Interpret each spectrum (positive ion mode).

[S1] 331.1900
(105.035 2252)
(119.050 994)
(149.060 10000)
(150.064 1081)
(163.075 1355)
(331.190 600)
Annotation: Tentatively 2-(2-heptoxyethoxy)ethyl benzoate, CCCCCCCOCCOCCOC(=O)c1ccccc1 (C18H28O4, [M+Na]+). Estimated probability 0.58. RT 6.4 min.
Possible structures for C18H28O4 [M+Na]+ (probability): 2-(2-heptoxyethoxy)ethyl benzoate, CCCCCCCOCCOCCOC(=O)c1ccccc1 (0.58) | something else (0.42)
Fragment ions: 331.190 = C18H28NaO4+ precursor | 149.060 = C9H9O2+ | 119.050 = C8H7O+ | 105.035 = C7H5O+

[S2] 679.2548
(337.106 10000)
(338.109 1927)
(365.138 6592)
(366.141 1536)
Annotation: Ion C38H40NaO10+, likely [2M+Na]+ of C19H20O5; structure open. This ion alone may not settle the call. Estimated probability 0.70. RT 6.5 min.

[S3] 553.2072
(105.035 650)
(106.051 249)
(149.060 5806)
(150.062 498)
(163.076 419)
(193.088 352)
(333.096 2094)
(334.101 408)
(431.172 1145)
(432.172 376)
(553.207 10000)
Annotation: Ion C28H34NaO10+, likely [M+Na]+ of C28H34O10; structure open. Estimated probability 0.76. RT 6.8 min.
Possible structures for C28H34O10 [M+Na]+ (probability): bis[2-(2-benzoyloxyethoxy)ethyl] hexanedioate, O=C(CCCCC(=O)OCCOCCOC(=O)c1ccccc1)OCCOCCOC(=O)c1ccccc1 (0.30) | something else (0.70)
Fragment ions: 553.207 = C28H34NaO10+ precursor | 193.088 = C11H13O3+ | 163.076 = C10H11O2+ | 149.060 = C9H9O2+ | 105.035 = C7H5O+

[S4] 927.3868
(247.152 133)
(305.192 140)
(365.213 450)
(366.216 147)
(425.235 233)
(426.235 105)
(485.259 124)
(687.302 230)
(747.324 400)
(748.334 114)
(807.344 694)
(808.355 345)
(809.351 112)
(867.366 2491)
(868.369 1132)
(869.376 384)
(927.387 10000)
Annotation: Precursor loses C2H4O2 to 867.366, C6H12O6 to 747.324. Formula: undetermined. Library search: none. RT 5.9 min.

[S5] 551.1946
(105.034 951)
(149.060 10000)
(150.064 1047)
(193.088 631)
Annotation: The ion is C30H31O10+. A better scan would help confirm this. Estimated probability 0.97. RT 6.7 min.
Fragment ions: 193.088 = C11H13O3+ | 149.060 = C9H9O2+ | 105.034 = C7H5O+

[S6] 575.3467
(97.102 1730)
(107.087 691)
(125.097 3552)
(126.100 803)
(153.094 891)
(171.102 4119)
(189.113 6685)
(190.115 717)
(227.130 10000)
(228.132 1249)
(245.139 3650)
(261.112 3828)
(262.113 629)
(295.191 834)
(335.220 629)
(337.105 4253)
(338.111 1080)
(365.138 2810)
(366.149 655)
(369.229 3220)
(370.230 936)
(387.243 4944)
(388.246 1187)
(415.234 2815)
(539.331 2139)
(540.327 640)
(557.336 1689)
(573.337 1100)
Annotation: Ion formula probably C29H51O11+. RT 5.7 min.
Fragment ions: 557.336 = C29H49O10+ | 415.234 = C21H35O8+ | 369.229 = C20H33O6+ | 335.220 = C20H31O4+ | 295.191 = C17H27O4+ | 261.112 = C15H17O4+ | 245.139 = C12H21O5+ | 227.130 = C12H19O4+ | 189.113 = C9H17O4+ | 171.102 = C9H15O3+ | 125.097 = C8H13O+ | 107.087 = C8H11+ | 97.102 = C7H13+

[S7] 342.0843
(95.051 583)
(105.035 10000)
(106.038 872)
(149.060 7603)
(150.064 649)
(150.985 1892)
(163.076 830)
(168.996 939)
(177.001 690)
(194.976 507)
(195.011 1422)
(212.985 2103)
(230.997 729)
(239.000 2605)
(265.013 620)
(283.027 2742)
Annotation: Formula candidates: C13H17N3O6P+ (score 0.18, explains 94%). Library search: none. RT 6.0 min.

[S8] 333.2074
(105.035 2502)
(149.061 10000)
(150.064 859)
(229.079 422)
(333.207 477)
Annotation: Ion formula probably C18H30NaO4+. This ion alone may not settle the call. Estimated probability 0.88. RT 5.9 min.
Fragment ions: 333.207 = C18H30NaO4+ precursor | 149.061 = C9H9O2+ | 105.035 = C7H5O+

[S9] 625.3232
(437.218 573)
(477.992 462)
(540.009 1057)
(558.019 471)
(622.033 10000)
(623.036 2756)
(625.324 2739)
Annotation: Ion formula probably C30H50NaO12+. A better scan would help confirm this. Much of the strong signal is not assigned to this ion. RT 5.8 min.

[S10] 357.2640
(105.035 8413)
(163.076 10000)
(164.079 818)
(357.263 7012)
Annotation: Formula candidates: C20H37O5+ (score 0.71, explains 89%). The first would be C20H36O5 as [M+H]+. If C20H37O5+: fragments: 163.076 C10H11O2+, 105.035 C7H5O+. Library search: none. RT 6.6 min.

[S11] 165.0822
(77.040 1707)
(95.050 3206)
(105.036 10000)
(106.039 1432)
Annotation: Ion formula probably C10H11O2+. What was isolated is the M+2 isotope of that ion. RT 6.8 min.

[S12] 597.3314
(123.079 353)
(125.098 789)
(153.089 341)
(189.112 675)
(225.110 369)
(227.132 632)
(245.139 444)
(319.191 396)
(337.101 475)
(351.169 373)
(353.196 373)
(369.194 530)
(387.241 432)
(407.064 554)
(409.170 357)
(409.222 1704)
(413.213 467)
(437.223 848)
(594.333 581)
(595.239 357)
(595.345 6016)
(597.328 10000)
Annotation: The ion is C29H50NaO11+. A better scan would help confirm this. RT 5.8 min.

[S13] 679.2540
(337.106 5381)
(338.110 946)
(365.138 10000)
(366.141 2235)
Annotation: Ion C38H40NaO10+, likely [2M+Na]+ of C19H20O5; structure open. This ion alone may not settle the call. Estimated probability 0.78. RT 6.2 min.

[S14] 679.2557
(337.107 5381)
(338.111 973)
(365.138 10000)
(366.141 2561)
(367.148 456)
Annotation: Ion C38H40NaO10+, likely [2M+Na]+ of C19H20O5; structure open. This ion alone may not settle the call. Estimated probability 0.75. RT 6.3 min.

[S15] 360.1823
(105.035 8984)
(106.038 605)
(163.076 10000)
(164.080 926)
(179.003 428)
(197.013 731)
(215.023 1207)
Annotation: Tentatively Di(propylene glycol) dibenzoate, CC(COCC(C)OC(=O)c1ccccc1)OC(=O)c1ccccc1 (C20H22O5, [M+NH4]+). Estimated probability 0.62. RT 6.7 min.
Possible structures for C20H22O5 [M+NH4]+ (probability): Di(propylene glycol) dibenzoate, CC(COCC(C)OC(=O)c1ccccc1)OC(=O)c1ccccc1 (0.62) | 2-(2-benzoyloxypropoxy)propyl benzoate, CC(COC(=O)c1ccccc1)OCC(C)OC(=O)c1ccccc1 (0.14) | 2-(1-benzoyloxypropan-2-yloxy)propyl benzoate, CC(COC(=O)c1ccccc1)OC(C)COC(=O)c1ccccc1 (0.06) | 3-(3-benzoyloxypropoxy)propyl benzoate, O=C(OCCCOCCCOC(=O)c1ccccc1)c1ccccc1 (0.04) | something else (0.14)
Fragment ions: 163.076 = C10H11O2+ | 105.035 = C7H5O+

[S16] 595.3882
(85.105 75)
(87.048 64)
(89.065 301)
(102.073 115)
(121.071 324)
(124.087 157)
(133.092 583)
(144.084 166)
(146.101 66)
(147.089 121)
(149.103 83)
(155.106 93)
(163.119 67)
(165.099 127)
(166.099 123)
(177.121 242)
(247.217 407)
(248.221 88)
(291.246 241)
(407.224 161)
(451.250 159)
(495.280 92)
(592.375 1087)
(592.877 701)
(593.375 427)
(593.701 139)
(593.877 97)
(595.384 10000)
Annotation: Ion formula probably C31H56NaO9+. A better scan would help confirm this. RT 7.0 min.

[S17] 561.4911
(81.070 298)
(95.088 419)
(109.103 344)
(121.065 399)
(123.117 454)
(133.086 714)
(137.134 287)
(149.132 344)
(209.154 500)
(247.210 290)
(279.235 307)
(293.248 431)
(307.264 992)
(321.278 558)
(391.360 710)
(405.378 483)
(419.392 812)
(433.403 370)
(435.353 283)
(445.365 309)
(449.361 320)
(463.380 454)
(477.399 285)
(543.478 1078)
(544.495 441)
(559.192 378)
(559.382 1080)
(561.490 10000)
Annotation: The ion is C36H65O4+. Estimated probability 1.00. RT 6.8 min.
Fragment ions: 561.490 = C36H65O4+ precursor | 543.478 = C36H63O3+ | 477.399 = C30H53O4+ | 463.380 = C29H51O4+ | 449.361 = C28H49O4+ | 445.365 = C29H49O3+ | 435.353 = C27H47O4+ | 433.403 = C29H53O2+ | 419.392 = C28H51O2+ | 405.378 = C27H49O2+ | 391.360 = C26H47O2+ | 321.278 = C21H37O2+ | 307.264 = C20H35O2+ | 293.248 = C19H33O2+ | 279.235 = C18H31O2+ | 209.154 = C13H21O2+ | 149.132 = C11H17+ | 137.134 = C10H17+ | 123.117 = C9H15+ | 121.065 = C8H9O+ | 109.103 = C8H13+ | 81.070 = C6H9+

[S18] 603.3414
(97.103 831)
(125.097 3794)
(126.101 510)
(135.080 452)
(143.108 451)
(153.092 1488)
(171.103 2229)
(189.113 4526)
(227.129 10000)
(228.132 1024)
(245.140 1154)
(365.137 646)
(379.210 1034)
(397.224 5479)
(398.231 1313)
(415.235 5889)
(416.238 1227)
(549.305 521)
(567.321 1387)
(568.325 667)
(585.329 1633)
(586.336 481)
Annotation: Ion formula probably C30H51O12+. RT 5.8 min.
Fragment ions: 585.329 = C30H49O11+ | 567.321 = C30H47O10+ | 549.305 = C30H45O9+ | 415.235 = C21H35O8+ | 397.224 = C21H33O7+ | 379.210 = C21H31O6+ | 245.140 = C12H21O5+ | 227.129 = C12H19O4+ | 189.113 = C9H17O4+ | 171.103 = C9H15O3+ | 153.092 = C9H13O2+ | 143.108 = C8H15O2+ | 135.080 = C9H11O+ | 125.097 = C8H13O+ | 97.103 = C7H13+

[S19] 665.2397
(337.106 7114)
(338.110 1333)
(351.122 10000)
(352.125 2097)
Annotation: Formula candidates: C27H41N2O17+ (score 0.08, explains 94%). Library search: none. RT 6.4 min.

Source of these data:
Source: Homo sapiens
Instrument: maXis
Preparation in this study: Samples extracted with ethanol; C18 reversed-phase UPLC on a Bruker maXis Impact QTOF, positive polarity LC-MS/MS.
Method: C18 RP-UPLC maXis Impact positive mode
Material: skin swab
Clinical group: healthy late preterm infant
Repository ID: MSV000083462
